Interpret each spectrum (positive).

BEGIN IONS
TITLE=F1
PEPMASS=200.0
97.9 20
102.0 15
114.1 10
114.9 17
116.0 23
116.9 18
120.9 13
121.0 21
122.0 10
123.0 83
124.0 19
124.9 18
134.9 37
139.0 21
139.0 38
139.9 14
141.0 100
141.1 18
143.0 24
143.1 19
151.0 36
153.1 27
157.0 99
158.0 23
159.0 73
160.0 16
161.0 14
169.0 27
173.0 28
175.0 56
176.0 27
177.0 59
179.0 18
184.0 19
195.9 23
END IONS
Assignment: Reads as inorganic or metal-containing ion. Estimated probability 0.80. It comes off at 6.6 min.

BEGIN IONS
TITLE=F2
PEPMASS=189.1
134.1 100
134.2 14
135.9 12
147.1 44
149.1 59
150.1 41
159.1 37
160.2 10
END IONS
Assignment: Best ion formula, uncertain: C12H17N2+. This scan alone may not settle the call. It comes off at 9.1 min.

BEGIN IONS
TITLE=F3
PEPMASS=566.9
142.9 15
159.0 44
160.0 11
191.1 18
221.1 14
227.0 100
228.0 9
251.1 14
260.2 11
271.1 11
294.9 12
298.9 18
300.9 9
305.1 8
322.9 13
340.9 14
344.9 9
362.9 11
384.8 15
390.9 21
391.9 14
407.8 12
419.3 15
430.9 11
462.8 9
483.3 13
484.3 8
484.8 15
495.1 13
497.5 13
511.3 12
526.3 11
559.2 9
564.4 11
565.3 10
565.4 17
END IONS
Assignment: Reads as inorganic or metal-containing ion. Estimated probability 0.65. It comes off at 9.0 min.

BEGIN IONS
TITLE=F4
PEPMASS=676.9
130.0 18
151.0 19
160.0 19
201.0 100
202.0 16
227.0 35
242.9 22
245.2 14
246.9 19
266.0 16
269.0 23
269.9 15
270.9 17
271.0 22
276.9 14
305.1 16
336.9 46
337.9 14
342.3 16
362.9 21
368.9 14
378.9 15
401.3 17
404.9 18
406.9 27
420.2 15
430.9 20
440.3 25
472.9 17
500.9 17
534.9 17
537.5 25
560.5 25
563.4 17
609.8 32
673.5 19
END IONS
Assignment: Reads as inorganic or metal-containing ion. Estimated probability 0.65. It comes off at 9.7 min.

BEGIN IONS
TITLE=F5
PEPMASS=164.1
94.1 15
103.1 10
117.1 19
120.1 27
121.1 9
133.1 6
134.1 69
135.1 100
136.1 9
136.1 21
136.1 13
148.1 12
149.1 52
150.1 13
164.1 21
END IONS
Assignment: Likely formula C11H17N ([M+H]+, ion C11H18N+). It comes off at 9.6 min.

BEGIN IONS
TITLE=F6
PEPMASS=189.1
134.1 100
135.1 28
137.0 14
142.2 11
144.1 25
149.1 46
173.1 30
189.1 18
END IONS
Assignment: Likely formula C12H16N2 ([M+H]+, ion C12H17N2+). Estimated probability 0.85. It comes off at 9.6 min.

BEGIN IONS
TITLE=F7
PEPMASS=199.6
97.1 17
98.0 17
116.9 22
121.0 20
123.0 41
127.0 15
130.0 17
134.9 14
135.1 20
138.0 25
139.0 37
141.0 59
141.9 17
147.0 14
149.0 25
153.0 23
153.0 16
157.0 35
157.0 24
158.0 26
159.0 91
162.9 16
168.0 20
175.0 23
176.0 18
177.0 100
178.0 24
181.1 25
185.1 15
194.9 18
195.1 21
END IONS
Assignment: Reads as inorganic or metal-containing ion. Estimated probability 0.65. It comes off at 7.0 min.

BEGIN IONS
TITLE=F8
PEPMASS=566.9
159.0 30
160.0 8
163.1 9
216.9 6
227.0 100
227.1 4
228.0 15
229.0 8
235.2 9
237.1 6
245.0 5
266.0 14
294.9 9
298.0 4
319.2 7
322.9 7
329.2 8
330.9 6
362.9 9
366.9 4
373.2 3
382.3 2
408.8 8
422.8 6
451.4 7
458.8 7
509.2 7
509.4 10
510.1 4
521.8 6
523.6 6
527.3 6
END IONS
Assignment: Reads as inorganic or metal-containing ion. Estimated probability 0.65. It comes off at 9.6 min.

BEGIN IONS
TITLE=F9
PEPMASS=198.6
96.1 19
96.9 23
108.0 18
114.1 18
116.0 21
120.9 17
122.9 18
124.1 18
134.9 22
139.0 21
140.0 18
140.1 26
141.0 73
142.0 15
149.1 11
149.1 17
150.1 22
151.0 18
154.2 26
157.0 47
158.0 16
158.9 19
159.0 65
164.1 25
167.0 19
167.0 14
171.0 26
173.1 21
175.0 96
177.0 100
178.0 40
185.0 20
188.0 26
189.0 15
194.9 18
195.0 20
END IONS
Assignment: Reads as inorganic or metal-containing ion. Estimated probability 0.65. It comes off at 7.1 min.

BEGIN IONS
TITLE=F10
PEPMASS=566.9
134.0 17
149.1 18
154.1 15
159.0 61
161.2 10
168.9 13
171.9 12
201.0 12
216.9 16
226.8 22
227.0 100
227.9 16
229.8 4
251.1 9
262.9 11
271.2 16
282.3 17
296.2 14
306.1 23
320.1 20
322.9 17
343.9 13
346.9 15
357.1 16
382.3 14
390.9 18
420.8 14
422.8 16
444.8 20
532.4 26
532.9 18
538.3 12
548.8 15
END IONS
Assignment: Reads as inorganic or metal-containing ion. Estimated probability 0.65. It comes off at 8.8 min.

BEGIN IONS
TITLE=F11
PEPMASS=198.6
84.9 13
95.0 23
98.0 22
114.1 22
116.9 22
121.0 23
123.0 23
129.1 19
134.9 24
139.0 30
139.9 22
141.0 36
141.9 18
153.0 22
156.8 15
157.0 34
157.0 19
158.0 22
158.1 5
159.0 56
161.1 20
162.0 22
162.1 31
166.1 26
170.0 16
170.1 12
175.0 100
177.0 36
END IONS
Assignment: Reads as inorganic or metal-containing ion. Estimated probability 0.65. It comes off at 8.1 min.

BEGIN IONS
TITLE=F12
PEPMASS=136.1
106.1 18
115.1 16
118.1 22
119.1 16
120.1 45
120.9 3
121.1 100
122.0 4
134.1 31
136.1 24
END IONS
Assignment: The ion is C9H14N+. It comes off at 8.8 min.

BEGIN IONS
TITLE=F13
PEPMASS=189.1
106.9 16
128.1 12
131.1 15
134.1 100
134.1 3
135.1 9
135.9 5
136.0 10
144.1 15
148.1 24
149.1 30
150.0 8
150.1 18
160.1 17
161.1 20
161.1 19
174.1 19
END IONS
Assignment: Best ion formula, uncertain: C12H17N2+. This scan alone may not settle the call. It comes off at 9.6 min.

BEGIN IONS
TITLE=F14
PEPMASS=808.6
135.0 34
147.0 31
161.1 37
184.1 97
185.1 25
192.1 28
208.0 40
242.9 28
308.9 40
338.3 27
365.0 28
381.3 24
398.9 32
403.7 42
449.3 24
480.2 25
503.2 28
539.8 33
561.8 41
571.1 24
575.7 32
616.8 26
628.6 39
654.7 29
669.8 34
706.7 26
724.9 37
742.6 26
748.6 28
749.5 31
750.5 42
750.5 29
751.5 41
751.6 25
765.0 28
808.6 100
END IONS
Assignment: Best ion formula, uncertain: C44H84NNaO8P+. Another ion of the same compound would help confirm this. It comes off at 8.5 min.

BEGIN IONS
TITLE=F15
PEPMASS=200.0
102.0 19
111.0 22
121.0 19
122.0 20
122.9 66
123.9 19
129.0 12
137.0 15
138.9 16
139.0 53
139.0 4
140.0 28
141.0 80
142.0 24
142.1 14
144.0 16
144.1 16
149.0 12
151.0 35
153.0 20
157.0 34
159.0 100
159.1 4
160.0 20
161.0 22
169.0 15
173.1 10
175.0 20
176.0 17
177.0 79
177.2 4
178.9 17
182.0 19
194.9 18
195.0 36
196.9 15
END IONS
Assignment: Reads as inorganic or metal-containing ion. Estimated probability 0.80. It comes off at 6.5 min.
